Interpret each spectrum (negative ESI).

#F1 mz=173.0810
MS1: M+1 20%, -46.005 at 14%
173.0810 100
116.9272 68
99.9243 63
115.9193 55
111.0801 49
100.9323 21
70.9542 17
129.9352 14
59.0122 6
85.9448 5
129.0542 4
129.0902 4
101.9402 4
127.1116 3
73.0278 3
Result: Likely inorganic or metal-containing ion. Retention 207 s. Energy setting: 21.5.

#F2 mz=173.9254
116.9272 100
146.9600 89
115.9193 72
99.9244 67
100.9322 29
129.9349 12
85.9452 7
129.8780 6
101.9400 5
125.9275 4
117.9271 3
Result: Likely inorganic or metal-containing ion. Retention 206 s. Energy setting: 21.5.

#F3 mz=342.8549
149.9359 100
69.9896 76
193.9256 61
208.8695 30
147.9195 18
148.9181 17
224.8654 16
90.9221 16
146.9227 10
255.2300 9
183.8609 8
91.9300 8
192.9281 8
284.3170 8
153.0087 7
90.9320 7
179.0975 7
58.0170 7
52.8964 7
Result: Likely inorganic or metal-containing ion. Retention 207 s. Energy setting: 21.5.

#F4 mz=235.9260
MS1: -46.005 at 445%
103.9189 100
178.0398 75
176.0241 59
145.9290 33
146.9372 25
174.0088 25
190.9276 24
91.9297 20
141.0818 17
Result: Likely inorganic or metal-containing ion. A better scan would help confirm this. Retention 205 s. Energy setting: 21.5.

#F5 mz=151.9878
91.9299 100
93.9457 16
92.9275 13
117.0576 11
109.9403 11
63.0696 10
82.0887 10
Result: Likely inorganic or metal-containing ion. Retention 208 s. Energy setting: 21.5.

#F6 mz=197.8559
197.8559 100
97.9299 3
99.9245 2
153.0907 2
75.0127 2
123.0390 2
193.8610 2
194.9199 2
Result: Likely inorganic or metal-containing ion. A better scan would help confirm this. Retention 206 s. Energy setting: 21.5.

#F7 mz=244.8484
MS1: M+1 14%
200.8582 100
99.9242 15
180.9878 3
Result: Likely inorganic or metal-containing ion. A better scan would help confirm this. Retention 207 s. Energy setting: 21.5.

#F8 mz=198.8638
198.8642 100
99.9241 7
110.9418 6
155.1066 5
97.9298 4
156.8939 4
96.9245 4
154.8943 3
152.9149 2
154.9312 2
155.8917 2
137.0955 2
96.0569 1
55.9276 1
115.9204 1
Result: Likely inorganic or metal-containing ion. The spectrum may be mixed. Retention 204 s. Energy setting: 21.5.

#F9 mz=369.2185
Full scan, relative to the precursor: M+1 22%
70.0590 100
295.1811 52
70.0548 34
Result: Tentative composition C22H29N2O3-. A better scan would help confirm this. Retention 205 s. Energy setting: 21.5.

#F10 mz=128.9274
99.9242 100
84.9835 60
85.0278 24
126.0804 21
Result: Likely inorganic or metal-containing ion. The spectrum may be mixed. Retention 209 s. Energy setting: 21.5.

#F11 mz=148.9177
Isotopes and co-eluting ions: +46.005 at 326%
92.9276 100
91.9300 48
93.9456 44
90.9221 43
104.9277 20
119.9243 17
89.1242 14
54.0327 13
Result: Likely inorganic or metal-containing ion. Retention 205 s. Energy setting: 21.5.

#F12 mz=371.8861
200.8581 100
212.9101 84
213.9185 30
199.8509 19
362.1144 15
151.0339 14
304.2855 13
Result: Likely inorganic or metal-containing ion. Retention 209 s. Energy setting: 21.5.

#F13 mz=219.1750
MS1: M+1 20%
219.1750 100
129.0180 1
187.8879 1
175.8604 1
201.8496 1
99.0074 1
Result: Tentative composition C15H23O-. A better scan would help confirm this. Retention 204 s. Energy setting: 21.5.

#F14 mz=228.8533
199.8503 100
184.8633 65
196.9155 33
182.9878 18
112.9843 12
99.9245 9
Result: Likely inorganic or metal-containing ion. Retention 204 s. Energy setting: 21.5.

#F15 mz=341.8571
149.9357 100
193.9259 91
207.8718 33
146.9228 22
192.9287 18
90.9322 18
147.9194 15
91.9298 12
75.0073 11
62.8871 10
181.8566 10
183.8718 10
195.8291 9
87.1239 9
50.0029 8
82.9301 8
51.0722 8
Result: Likely inorganic or metal-containing ion. Retention 207 s. Energy setting: 21.5.

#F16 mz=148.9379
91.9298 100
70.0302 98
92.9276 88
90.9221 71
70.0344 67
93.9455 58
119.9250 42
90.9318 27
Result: Likely inorganic or metal-containing ion. The spectrum may be mixed. Retention 206 s. Energy setting: 21.5.

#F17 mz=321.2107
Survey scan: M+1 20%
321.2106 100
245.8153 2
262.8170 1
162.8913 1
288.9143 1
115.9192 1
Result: Tentative composition C16H33O4S-. A better scan would help confirm this. Retention 205 s. Energy setting: 21.5.

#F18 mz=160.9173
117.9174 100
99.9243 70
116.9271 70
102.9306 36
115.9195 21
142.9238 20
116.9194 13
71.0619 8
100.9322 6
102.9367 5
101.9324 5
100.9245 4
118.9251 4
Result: Likely inorganic or metal-containing ion. The spectrum may be mixed. Retention 208 s. Energy setting: 21.5.

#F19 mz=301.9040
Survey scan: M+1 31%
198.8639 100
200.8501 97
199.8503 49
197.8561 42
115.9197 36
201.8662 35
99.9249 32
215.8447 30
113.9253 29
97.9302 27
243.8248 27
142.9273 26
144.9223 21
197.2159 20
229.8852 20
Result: Likely inorganic or metal-containing ion. Retention 209 s. Energy setting: 21.5.

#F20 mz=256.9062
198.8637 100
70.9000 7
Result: Likely inorganic or metal-containing ion. A better scan would help confirm this. Retention 208 s. Energy setting: 21.5.

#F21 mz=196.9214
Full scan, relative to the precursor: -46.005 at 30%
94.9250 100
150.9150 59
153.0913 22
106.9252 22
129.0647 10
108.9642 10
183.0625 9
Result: Likely inorganic or metal-containing ion. A better scan would help confirm this. Retention 204 s. Energy setting: 21.5.

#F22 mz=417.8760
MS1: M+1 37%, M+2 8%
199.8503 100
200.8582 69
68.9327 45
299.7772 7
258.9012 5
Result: Likely inorganic or metal-containing ion. Retention 205 s. Energy setting: 21.5.

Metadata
Source: Solanum lycopersicum
Instrument: Thermo Q Exactive Plus Orbitrap
Method: C30 reversed phase, negative mode
Treatment: hypoxia (48 h waterlogging)
Material: roots
Strain: Moneymaker
Extract: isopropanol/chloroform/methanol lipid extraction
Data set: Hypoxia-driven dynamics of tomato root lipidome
